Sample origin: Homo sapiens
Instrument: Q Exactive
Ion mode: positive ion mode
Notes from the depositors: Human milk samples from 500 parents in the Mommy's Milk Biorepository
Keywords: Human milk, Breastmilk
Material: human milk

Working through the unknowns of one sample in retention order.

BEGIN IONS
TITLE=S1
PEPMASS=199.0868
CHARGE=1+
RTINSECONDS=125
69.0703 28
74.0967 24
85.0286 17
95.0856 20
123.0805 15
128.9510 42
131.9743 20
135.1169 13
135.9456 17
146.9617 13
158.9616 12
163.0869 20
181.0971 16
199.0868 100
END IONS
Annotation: Best ion formula, uncertain: C12H11N2O+. This scan alone may not settle the call.

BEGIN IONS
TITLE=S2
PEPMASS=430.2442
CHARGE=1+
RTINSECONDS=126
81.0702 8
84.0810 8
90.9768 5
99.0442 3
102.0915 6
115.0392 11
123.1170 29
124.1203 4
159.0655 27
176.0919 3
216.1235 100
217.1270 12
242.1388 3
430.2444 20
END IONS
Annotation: [M+H]+ of C21H35NO8, probably COC(=O)CCC(=O)OCCN1C(C)(C)CC(OC(=O)CCC(=O)OC)CC1(C)C.
Possible structures for C21H35NO8 [M+H]+ (probability): COC(=O)CCC(=O)OCCN1C(C)(C)CC(OC(=O)CCC(=O)OC)CC1(C)C: 78% | something else: 22%
Peak assignments: 81.0702 = C6H9+ | 84.0810 = C5H10N+ tetrahydropyridinium (piperidine type) | 102.0915 = C5H12NO+ | 115.0392 = C5H7O3+ | 123.1170 = C9H15+ | 159.0655 = C7H11O4+ | 216.1235 = C10H18NO4+ | 430.2444 = C21H36NO8+ (precursor)

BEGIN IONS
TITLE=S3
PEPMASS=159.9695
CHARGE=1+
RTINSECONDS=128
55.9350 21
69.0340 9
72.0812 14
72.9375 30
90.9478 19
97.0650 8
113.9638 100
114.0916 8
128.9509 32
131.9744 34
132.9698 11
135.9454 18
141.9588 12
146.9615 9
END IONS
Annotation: Reads as inorganic or metal-containing ion.
